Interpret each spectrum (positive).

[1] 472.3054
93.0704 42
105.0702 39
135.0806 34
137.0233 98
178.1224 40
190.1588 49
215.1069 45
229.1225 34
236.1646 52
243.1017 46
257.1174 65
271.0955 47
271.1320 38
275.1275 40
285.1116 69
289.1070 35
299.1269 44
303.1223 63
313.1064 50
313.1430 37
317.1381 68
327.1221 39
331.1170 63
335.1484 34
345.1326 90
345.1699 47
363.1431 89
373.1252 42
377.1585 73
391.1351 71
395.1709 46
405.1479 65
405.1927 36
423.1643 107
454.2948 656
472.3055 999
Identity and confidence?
Ion formula probably C28H42NO5+. Retention 8.3 min.

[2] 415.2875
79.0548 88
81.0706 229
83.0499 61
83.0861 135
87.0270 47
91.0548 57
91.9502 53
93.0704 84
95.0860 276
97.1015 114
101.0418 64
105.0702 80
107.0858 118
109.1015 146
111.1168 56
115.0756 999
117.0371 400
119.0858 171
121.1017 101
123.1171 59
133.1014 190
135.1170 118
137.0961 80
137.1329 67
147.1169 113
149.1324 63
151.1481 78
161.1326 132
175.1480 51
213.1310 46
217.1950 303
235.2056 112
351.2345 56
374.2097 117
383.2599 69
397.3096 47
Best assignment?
Ion formula probably C23H43O4S+. Confidence 0.64. Retention 11.3 min.
Fragment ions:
235.2056 = C16H27O+
217.1950 = C16H25+
213.1310 = C12H21OS+
175.1480 = C13H19+
161.1326 = C12H17+
151.1481 = C11H19+
149.1324 = C11H17+
147.1169 = C11H15+
137.1329 = C10H17+
137.0961 = C9H13O+
135.1170 = C10H15+
133.1014 = C10H13+
123.1171 = C9H15+
121.1017 = C9H13+
119.0858 = C9H11+
117.0371 = C5H9OS+
115.0756 = C6H11O2+
111.1168 = C8H15+
109.1015 = C8H13+
107.0858 = C8H11+
105.0702 = C8H9+
101.0418 = C5H9S+
97.1015 = C7H13+
95.0860 = C7H11+
93.0704 = C7H9+
91.0548 = C7H7+
87.0270 = C4H7S+
83.0861 = C6H11+
83.0499 = C5H7O+
81.0706 = C6H9+
79.0548 = C6H7+

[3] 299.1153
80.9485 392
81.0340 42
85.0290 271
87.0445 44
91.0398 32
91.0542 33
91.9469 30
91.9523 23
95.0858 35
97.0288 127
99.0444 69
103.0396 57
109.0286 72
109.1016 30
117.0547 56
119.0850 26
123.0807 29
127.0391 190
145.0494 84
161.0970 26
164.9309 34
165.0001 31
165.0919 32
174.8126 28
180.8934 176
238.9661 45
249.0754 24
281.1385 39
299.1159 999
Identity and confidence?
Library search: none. Formula: undetermined. Fragments with one fitting formula: 165.0919 C10H13O2+, 127.0391 C6H7O3+, 123.0807 C8H11O+, 117.0547 C5H9O3+, 109.1016 C8H13+, 109.0286 C6H5O2+, 103.0396 C4H7O3+, 99.0444 C5H7O2+, 97.0288 C5H5O2+, 95.0858 C7H11+, 91.0542 C7H7+, 87.0445 C4H7O2+, 85.0290 C4H5O2+, 81.0340 C5H5O+. Retention 0.6 min.

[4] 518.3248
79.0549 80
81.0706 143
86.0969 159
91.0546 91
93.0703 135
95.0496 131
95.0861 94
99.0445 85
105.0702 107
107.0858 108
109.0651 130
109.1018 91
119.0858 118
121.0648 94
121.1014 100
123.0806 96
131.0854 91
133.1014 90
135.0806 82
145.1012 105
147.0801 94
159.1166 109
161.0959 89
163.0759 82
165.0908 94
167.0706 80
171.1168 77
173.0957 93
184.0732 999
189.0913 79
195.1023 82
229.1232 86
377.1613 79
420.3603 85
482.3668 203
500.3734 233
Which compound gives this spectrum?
Ion formula probably C26H49NO7P+. This scan alone may not settle the call. Confidence 0.66. Retention 9.7 min.
Fragment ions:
229.1232 = C15H17O2+
195.1023 = C11H15O3+
189.0913 = C12H13O2+
184.0732 = C5H15NO4P+
173.0957 = C12H13O+
171.1168 = C13H15+
167.0706 = C9H11O3+
165.0908 = C10H13O2+
163.0759 = C10H11O2+
161.0959 = C11H13O+
159.1166 = C12H15+
147.0801 = C10H11O+
145.1012 = C11H13+
135.0806 = C9H11O+
133.1014 = C10H13+
131.0854 = C10H11+
123.0806 = C8H11O+
121.1014 = C9H13+
121.0648 = C8H9O+
119.0858 = C9H11+
109.1018 = C8H13+
109.0651 = C7H9O+
107.0858 = C8H11+
105.0702 = C8H9+
99.0445 = C5H7O2+
95.0861 = C7H11+
95.0496 = C6H7O+
93.0703 = C7H9+
91.0546 = C7H7+
86.0969 = C5H12N+
81.0706 = C6H9+
79.0549 = C6H7+

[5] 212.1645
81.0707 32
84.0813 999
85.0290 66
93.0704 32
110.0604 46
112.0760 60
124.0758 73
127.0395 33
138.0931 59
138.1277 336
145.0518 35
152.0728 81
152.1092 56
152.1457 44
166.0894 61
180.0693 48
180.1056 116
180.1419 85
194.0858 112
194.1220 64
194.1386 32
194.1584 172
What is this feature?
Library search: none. Tentative formulas, best first: C12H22NO2+, score 0.51. If C12H22NO2+: assigned ions: 138.1277 C9H16N+, 124.0758 C7H10NO+, 112.0760 C6H10NO+, 110.0604 C6H8NO+, 85.0290 C4H5O2+, 84.0813 C5H10N+. Retention 2.9 min.

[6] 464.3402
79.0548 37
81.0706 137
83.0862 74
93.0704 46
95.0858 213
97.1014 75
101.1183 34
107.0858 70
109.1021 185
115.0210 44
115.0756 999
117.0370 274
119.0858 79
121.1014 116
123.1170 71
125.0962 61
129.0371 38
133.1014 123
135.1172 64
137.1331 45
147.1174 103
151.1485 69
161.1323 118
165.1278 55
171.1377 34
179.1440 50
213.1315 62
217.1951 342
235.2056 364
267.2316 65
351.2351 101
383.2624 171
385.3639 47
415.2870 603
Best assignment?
C24H50NO5S+; most likely C24H46O5S as [M+NH4]+. No structure assigned. Confidence 0.82. Retention 11.3 min.
Fragment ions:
383.2624 = C22H39O3S+
267.2316 = C17H31O2+
235.2056 = C16H27O+
217.1951 = C16H25+
213.1315 = C12H21OS+
179.1440 = C12H19O+
165.1278 = C11H17O+
161.1323 = C12H17+
151.1485 = C11H19+
147.1174 = C11H15+
137.1331 = C10H17+
135.1172 = C10H15+
133.1014 = C10H13+
125.0962 = C8H13O+
123.1170 = C9H15+
121.1014 = C9H13+
119.0858 = C9H11+
117.0370 = C5H9OS+
115.0756 = C6H11O2+
115.0210 = C5H7OS+
109.1021 = C8H13+
107.0858 = C8H11+
97.1014 = C7H13+
95.0858 = C7H11+
93.0704 = C7H9+
83.0862 = C6H11+
81.0706 = C6H9+

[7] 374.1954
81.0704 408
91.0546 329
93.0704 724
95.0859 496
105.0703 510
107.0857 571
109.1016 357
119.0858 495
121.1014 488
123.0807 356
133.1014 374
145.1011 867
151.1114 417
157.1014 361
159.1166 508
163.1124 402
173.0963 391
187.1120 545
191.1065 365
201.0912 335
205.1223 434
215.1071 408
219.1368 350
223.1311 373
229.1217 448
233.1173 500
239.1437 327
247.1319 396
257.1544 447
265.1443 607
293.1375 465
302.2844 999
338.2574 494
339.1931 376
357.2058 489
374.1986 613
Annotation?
Ion formula probably C21H28NO5+. This scan alone may not settle the call. Confidence 0.88. Retention 9.8 min.
Fragment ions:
374.1986 = C21H28NO5+ precursor
265.1443 = C15H21O4+
257.1544 = C17H21O2+
239.1437 = C17H19O+
233.1173 = C14H17O3+
215.1071 = C14H15O2+
205.1223 = C13H17O2+
201.0912 = C13H13O2+
191.1065 = C12H15O2+
187.1120 = C13H15O+
173.0963 = C12H13O+
163.1124 = C11H15O+
159.1166 = C12H15+
157.1014 = C12H13+
151.1114 = C10H15O+
145.1011 = C11H13+
133.1014 = C10H13+
123.0807 = C8H11O+
121.1014 = C9H13+
119.0858 = C9H11+
109.1016 = C8H13+
107.0857 = C8H11+
105.0703 = C8H9+
95.0859 = C7H11+
93.0704 = C7H9+
91.0546 = C7H7+
81.0704 = C6H9+

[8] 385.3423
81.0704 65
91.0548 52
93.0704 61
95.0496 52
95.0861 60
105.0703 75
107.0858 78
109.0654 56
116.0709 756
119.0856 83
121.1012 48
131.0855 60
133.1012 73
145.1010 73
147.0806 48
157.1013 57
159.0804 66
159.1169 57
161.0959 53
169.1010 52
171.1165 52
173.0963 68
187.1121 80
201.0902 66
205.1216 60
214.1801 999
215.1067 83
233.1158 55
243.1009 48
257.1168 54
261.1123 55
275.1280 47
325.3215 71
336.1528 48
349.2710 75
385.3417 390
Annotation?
C22H45N2O3+; most likely C22H44N2O3 as [M+H]+. No structure assigned. This scan alone may not settle the call. Confidence 0.90. Retention 9.5 min.
Fragment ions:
385.3417 = C22H45N2O3+ precursor
325.3215 = C20H41N2O+
214.1801 = C12H24NO2+
187.1121 = C13H15O+
173.0963 = C12H13O+
171.1165 = C13H15+
169.1010 = C13H13+
161.0959 = C11H13O+
159.1169 = C12H15+
159.0804 = C11H11O+
157.1013 = C12H13+
147.0806 = C10H11O+
145.1010 = C11H13+
133.1012 = C10H13+
131.0855 = C10H11+
121.1012 = C9H13+
119.0856 = C9H11+
116.0709 = C5H10NO2+
109.0654 = C7H9O+
107.0858 = C8H11+
105.0703 = C8H9+
95.0861 = C7H11+
95.0496 = C6H7O+
93.0704 = C7H9+
91.0548 = C7H7+
81.0704 = C6H9+

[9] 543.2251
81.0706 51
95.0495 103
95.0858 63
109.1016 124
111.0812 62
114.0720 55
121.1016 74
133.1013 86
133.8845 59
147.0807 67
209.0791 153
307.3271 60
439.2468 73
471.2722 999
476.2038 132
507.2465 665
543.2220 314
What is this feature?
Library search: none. Formula: undetermined. Fragments with one fitting formula: 133.1013 C10H13+, 121.1016 C9H13+, 111.0812 C7H11O+, 109.1016 C8H13+, 95.0858 C7H11+, 95.0495 C6H7O+. Retention 11.1 min.

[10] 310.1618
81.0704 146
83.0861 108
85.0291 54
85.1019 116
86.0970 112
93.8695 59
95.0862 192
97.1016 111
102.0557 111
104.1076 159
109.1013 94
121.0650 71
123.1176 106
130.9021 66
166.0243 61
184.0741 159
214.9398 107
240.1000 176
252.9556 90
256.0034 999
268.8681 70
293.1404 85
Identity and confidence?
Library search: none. Formula: undetermined. Fragments with one fitting formula: 123.1176 C9H15+, 109.1013 C8H13+, 104.1076 C5H14NO+, 97.1016 C7H13+, 95.0862 C7H11+, 86.0970 C5H12N+, 83.0861 C6H11+, 81.0704 C6H9+. Often a marker: 104.1076 (choline); isomers are possible. Retention 13.1 min.

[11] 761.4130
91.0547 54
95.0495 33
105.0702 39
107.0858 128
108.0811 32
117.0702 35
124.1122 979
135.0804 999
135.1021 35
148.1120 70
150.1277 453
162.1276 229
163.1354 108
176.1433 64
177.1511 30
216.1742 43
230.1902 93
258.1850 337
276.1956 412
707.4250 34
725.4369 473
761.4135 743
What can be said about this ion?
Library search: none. Formula: undetermined. Fragments with one fitting formula: 150.1277 C10H16N+, 148.1120 C10H14N+, 135.0804 C9H11O+, 124.1122 C8H14N+, 107.0858 C8H11+, 91.0547 C7H7+. Retention 8.2 min.

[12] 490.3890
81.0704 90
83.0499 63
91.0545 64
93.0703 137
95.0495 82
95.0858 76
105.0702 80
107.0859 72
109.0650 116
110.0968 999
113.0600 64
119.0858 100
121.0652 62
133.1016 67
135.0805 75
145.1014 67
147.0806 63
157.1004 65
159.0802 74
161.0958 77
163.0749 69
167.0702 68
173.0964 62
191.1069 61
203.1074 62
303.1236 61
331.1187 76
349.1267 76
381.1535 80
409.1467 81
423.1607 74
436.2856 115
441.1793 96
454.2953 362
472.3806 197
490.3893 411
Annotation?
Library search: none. Formula: undetermined. Losses from the precursor: H2O to 472.3806. Fragments with one fitting formula: 145.1014 C11H13+, 135.0805 C9H11O+, 133.1016 C10H13+, 121.0652 C8H9O+, 119.0858 C9H11+, 113.0600 C6H9O2+, 110.0968 C7H12N+, 109.0650 C7H9O+, 107.0859 C8H11+, 105.0702 C8H9+, 95.0858 C7H11+, 95.0495 C6H7O+, 93.0703 C7H9+, 91.0545 C7H7+, 81.0704 C6H9+. Retention 8.9 min.

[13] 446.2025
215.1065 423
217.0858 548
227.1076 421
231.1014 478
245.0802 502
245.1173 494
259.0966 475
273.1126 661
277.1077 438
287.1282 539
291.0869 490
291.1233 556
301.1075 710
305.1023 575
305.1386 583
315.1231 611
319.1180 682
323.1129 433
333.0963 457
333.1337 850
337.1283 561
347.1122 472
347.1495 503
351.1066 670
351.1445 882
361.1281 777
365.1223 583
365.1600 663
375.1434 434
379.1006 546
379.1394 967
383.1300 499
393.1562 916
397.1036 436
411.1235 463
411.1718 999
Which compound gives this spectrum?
C20H32NO10+; most likely C20H28O10 as [M+NH4]+. No structure assigned. Confidence 0.88. Retention 5.2 min.
Fragment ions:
393.1562 = C20H25O8+
379.1394 = C19H23O8+
365.1600 = C19H25O7+
361.1281 = C19H21O7+
351.1445 = C18H23O7+
347.1495 = C19H23O6+
337.1283 = C17H21O7+
333.1337 = C18H21O6+
319.1180 = C17H19O6+
315.1231 = C18H19O5+
305.1386 = C17H21O5+
301.1075 = C17H17O5+
287.1282 = C17H19O4+
245.1173 = C15H17O3+
231.1014 = C14H15O3+
227.1076 = C15H15O2+
217.0858 = C13H13O3+
215.1065 = C14H15O2+

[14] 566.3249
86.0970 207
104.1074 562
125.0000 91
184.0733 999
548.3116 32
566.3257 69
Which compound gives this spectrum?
A weak lead: LPC 22:7, C30H48NO7P, [M+H]+. Confidence 0.75. Retention 10.0 min.
Fragment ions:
566.3257 = C30H49NO7P+ precursor
184.0733 = C5H15NO4P+
125.0000 = C2H6O4P+
104.1074 = C5H14NO+
86.0970 = C5H12N+

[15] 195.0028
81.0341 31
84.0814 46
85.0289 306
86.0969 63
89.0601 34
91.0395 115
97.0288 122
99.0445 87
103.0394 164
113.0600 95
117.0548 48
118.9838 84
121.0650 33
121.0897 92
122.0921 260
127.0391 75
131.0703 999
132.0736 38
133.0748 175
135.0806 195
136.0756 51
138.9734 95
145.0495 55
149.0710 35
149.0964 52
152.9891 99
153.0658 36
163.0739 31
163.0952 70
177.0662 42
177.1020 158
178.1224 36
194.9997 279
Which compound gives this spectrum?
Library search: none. Formula: undetermined. Retention 0.6 min.

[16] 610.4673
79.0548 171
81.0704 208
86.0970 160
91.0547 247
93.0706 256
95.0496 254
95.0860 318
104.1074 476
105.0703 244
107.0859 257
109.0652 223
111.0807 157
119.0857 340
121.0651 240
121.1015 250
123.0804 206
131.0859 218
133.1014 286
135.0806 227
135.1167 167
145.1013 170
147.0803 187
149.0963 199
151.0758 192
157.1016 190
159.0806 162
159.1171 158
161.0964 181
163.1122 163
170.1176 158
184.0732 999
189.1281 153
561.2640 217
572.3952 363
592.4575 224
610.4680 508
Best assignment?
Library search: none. Formula: undetermined. Losses from the precursor: H2O to 592.4575. Fragments with one fitting formula: 170.1176 C9H16NO2+, 163.1122 C11H15O+, 159.1171 C12H15+, 159.0806 C11H11O+, 157.1016 C12H13+, 151.0758 C9H11O2+, 149.0963 C10H13O+, 145.1013 C11H13+, 135.1167 C10H15+, 135.0806 C9H11O+, 133.1014 C10H13+, 131.0859 C10H11+, 123.0804 C8H11O+, 121.1015 C9H13+, 121.0651 C8H9O+, 119.0857 C9H11+, 111.0807 C7H11O+, 109.0652 C7H9O+, 107.0859 C8H11+, 105.0703 C8H9+, 104.1074 C5H14NO+, 95.0860 C7H11+, 95.0496 C6H7O+, 93.0706 C7H9+, 91.0547 C7H7+, 86.0970 C5H12N+, 81.0704 C6H9+, 79.0548 C6H7+. Often a marker: 104.1074 (choline), 91.0547 (benzyl or tropylium); isomers are possible. Retention 10.0 min.

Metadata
Source given for the study: environmental samples
Mass spectrometer: Q Exactive
Material: seawater dissolved organic matter
Setting: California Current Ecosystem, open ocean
Extract: solid-phase extraction, PPL cartridge
Title: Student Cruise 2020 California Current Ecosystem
Tags: DOM, Ocean, CCE
